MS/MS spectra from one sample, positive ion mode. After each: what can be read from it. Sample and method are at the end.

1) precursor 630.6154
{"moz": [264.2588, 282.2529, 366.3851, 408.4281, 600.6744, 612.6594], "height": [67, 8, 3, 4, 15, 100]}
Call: Composition C42H80NO2+; not identified further. A better scan would help confirm this. Some main peaks are unassigned, so the spectrum may be mixed. RT = 60.9 min

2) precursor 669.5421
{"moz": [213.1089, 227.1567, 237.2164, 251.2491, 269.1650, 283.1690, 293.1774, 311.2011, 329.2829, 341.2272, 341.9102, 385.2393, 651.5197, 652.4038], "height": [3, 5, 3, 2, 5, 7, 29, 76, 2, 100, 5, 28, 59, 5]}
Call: Ion formula probably C43H73O5+. RT = 60.9 min.
Assigned peaks: 283.1690 C19H23O2+; 311.2011 C21H27O2+; 341.2272 C26H29+

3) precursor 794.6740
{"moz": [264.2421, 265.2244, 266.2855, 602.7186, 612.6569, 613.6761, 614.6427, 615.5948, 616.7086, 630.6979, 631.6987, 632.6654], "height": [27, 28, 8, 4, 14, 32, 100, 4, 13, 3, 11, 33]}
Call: Ion formula probably C48H90NO7+. What was isolated is the M+2 isotope of that ion. RT = 61.0 min

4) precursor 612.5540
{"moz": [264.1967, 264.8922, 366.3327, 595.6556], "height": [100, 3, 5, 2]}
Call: Ion formula probably C37H74NO5+. RT = 61.0 min

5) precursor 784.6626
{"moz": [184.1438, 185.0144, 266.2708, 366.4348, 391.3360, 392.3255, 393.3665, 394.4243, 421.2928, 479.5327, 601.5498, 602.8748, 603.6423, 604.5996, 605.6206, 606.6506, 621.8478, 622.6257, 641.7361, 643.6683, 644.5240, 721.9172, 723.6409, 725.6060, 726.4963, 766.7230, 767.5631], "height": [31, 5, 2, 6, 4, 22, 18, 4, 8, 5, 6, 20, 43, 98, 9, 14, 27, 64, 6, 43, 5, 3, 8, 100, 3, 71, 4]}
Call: Ion formula probably C46H90NO8+. RT = 61.0 min

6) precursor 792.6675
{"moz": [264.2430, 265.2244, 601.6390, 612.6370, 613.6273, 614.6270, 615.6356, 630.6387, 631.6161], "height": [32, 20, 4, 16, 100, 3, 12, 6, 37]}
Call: A weak lead: HexCer 42:2;O2, C48H91NO8, [M+H-H2O]+. A better scan would help confirm this. RT = 61.0 min.
Assigned peaks: 613.6273 C43H81O+; 631.6161 C46H79+

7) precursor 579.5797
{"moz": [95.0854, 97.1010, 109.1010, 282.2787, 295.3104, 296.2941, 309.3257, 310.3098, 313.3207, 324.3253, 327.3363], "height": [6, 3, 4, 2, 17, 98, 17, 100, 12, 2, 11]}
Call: Likely N-[2-(heptadecanoylamino)ethyl]octadecanamide, CCCCCCCCCCCCCCCCCC(=O)NCCNC(=O)CCCCCCCCCCCCCCCC or a close isomer (C37H74N2O2, [M+H]+). RT = 61.1 min.
Chance of each structure for C37H74N2O2 [M+H]+: N-[2-(heptadecanoylamino)ethyl]octadecanamide, CCCCCCCCCCCCCCCCCC(=O)NCCNC(=O)CCCCCCCCCCCCCCCC, p=0.74; other, p=0.26
Assigned peaks: 95.0854 C7H11+; 295.3104 C19H39N2+; 296.2941 C19H38NO+; 309.3257 C20H41N2+; 310.3098 C20H40NO+; 313.3207 C19H41N2O+; 327.3363 C20H43N2O+

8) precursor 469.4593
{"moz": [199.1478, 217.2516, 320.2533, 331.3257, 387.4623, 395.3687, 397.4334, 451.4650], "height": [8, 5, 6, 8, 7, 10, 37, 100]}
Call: Ion formula probably C30H61O3+. A better scan would help confirm this. RT = 61.1 min

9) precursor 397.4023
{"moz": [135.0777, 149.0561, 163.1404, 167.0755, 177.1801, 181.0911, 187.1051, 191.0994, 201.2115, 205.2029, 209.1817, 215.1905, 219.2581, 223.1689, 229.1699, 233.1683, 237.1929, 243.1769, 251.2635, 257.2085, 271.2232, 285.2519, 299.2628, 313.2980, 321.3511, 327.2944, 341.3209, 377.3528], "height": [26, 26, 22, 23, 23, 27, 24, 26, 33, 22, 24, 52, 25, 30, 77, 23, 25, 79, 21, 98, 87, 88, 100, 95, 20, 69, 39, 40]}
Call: Ion formula probably C26H53O2+. Some main peaks are unassigned, so the spectrum may be mixed. RT = 61.1 min

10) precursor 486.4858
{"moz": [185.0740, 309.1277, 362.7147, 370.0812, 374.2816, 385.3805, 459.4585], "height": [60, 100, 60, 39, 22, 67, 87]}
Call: Ion formula probably C30H64NO3+. RT = 61.1 min

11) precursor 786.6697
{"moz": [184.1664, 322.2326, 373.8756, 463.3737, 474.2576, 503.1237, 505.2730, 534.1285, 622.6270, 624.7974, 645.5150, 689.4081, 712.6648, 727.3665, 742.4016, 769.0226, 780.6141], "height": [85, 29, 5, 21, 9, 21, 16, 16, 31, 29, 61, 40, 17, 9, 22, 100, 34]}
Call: Ion formula probably C46H90NO8+. What was isolated is the M+2 isotope of that ion. RT = 61.1 min

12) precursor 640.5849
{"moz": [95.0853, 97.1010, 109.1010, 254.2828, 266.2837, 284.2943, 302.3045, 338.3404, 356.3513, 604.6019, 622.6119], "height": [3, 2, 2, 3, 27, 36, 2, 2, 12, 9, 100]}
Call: Composition C39H78NO5+; not identified further. Some main peaks are unassigned, so the spectrum may be mixed. RT = 61.2 min

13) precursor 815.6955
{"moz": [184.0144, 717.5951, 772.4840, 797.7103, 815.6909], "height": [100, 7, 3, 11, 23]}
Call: Ion formula probably C47H96N2O6P+. RT = 61.2 min

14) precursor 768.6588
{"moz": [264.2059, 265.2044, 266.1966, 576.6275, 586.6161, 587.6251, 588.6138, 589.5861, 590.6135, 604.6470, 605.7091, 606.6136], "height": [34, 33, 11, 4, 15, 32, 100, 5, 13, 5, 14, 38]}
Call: Ion formula probably C46H88NO7+. What was isolated is the M+2 isotope of that ion. RT = 61.2 min

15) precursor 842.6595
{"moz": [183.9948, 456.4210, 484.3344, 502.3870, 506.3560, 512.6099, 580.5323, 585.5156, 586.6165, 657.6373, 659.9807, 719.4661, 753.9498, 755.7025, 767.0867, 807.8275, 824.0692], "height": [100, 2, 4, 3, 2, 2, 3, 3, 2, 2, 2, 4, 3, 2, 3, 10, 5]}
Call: A weak lead: PC 40:2, C48H92NO8P, [M+H]+. RT = 61.2 min

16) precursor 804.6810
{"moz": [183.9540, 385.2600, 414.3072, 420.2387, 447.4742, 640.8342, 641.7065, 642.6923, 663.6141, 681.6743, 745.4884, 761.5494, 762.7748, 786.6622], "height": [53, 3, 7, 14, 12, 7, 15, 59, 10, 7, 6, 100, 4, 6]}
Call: Ion formula probably C46H95NO7P+. A better scan would help confirm this. RT = 61.3 min

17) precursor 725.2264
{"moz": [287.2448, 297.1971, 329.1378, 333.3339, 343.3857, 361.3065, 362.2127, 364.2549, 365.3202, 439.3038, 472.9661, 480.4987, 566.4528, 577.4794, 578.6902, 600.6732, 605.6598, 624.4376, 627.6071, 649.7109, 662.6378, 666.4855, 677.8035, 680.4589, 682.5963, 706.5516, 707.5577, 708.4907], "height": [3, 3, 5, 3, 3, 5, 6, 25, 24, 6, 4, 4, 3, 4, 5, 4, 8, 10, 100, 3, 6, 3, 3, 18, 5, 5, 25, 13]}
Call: Ion formula probably C33H41O18+. A better scan would help confirm this. Some main peaks are unassigned, so the spectrum may be mixed. RT = 61.3 min

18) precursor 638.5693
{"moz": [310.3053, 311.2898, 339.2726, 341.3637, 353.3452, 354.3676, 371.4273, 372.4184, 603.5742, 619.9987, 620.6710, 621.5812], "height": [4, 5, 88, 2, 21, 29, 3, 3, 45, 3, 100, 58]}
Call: Ion formula probably C39H76NO5+. A better scan would help confirm this. Some main peaks are unassigned, so the spectrum may be mixed. RT = 61.4 min

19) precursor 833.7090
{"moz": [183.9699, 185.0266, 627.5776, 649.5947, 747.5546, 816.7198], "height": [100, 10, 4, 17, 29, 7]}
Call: Ion formula probably C47H98N2O7P+. A better scan would help confirm this. RT = 61.4 min

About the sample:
Source: Mus musculus
MS platform: LTQ Orbitrap Velos
Study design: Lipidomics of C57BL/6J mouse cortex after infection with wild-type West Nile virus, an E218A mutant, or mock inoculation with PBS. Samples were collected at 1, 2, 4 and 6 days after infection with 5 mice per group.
Sample: material: brain cortex; extract: MPLEx chloroform/methanol, lipid phase; method: LC-MS/MS lipidomics, positive mode, C18 150 mm; treatment: West Nile virus E218A mutant; time: 4 days; strain: C57BL/6J
Dataset: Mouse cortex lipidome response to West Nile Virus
Keywords: omics, lipidomics, WNV
